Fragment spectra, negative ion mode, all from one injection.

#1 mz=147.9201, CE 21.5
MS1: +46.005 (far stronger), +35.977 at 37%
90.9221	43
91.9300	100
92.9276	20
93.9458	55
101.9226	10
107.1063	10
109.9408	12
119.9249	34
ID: Likely inorganic or metal-containing ion. Confidence 0.80. RT 1.9 min.

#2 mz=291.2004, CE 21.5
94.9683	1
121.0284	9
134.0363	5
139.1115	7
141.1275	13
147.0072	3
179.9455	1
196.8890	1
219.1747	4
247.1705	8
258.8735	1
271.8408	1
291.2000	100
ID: Ion formula probably C15H31O3S-. The spectrum may be mixed. RT 1.9 min.

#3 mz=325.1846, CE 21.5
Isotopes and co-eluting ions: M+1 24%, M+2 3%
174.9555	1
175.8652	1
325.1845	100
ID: Composition C18H29O3S-; not identified further. A better scan would help confirm this. RT 1.9 min.

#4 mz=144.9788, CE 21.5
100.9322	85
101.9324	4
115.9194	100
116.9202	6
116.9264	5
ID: Likely inorganic or metal-containing ion. Confidence 0.80. The spectrum may be mixed. RT 2.0 min.

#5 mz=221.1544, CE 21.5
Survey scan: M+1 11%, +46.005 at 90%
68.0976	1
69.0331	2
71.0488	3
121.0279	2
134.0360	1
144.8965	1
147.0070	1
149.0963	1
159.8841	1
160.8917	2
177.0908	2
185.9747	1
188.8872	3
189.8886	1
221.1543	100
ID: Likely inorganic or metal-containing ion. A better scan would help confirm this. Confidence 0.78. RT 2.0 min.

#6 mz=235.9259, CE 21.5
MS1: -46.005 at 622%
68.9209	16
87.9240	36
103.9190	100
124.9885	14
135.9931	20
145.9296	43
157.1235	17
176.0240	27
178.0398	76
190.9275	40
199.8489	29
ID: Likely inorganic or metal-containing ion. Confidence 0.80. RT 2.0 min.

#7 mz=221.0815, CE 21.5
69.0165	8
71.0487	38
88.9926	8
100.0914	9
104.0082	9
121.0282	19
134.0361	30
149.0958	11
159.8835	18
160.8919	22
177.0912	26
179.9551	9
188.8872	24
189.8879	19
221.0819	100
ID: Tentatively Monobutyl phthalate, CCCCOC(=O)c1ccccc1C(=O)O (C12H14O4, [M-H]-). The spectrum may be mixed. RT 2.0 min.

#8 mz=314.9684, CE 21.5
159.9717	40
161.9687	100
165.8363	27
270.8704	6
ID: Likely inorganic or metal-containing ion. Confidence 0.80. The spectrum may be mixed. RT 2.0 min.

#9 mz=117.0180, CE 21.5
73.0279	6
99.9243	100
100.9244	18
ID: Likely inorganic or metal-containing ion. Confidence 0.80. The spectrum may be mixed. RT 2.0 min.

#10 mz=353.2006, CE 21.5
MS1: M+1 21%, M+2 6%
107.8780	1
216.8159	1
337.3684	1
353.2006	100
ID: Ion formula probably C16H33O6S-. Another ion of the same compound would help confirm this. RT 2.0 min.

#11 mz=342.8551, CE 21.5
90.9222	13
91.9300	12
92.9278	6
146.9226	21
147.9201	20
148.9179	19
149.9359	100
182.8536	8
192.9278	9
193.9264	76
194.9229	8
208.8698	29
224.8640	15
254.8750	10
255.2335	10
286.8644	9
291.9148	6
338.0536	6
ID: Likely inorganic or metal-containing ion. Confidence 0.80. RT 2.0 min.

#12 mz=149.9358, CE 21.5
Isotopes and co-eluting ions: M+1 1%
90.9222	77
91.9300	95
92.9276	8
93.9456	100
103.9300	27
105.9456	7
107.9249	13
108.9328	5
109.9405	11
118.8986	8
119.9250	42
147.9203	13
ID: Likely inorganic or metal-containing ion. Confidence 0.80. RT 2.0 min.

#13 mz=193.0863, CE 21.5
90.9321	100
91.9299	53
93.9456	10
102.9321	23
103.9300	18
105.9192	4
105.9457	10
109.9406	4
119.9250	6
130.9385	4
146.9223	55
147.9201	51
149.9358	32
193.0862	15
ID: Likely inorganic or metal-containing ion. Confidence 0.80. The spectrum may be mixed. RT 2.0 min.

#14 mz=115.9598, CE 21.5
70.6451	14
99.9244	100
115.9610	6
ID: Likely inorganic or metal-containing ion. A better scan would help confirm this. Confidence 0.78. The spectrum may be mixed. RT 2.0 min.

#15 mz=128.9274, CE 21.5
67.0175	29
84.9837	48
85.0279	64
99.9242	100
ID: Likely inorganic or metal-containing ion. A better scan would help confirm this. Confidence 0.78. The spectrum may be mixed. RT 2.1 min.

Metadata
Sample origin: Solanum lycopersicum
Acquired on: Thermo Q Exactive Plus Orbitrap
Study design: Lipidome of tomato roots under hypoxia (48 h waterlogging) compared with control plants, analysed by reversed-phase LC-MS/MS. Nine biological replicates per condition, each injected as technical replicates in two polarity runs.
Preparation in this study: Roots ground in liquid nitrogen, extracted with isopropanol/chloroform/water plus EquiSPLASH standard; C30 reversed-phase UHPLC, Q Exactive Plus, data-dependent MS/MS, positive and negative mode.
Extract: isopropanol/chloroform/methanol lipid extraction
Material: roots
Treatment: hypoxia (48 h waterlogging)
Method: C30 reversed phase, negative mode
Strain: Moneymaker
Title: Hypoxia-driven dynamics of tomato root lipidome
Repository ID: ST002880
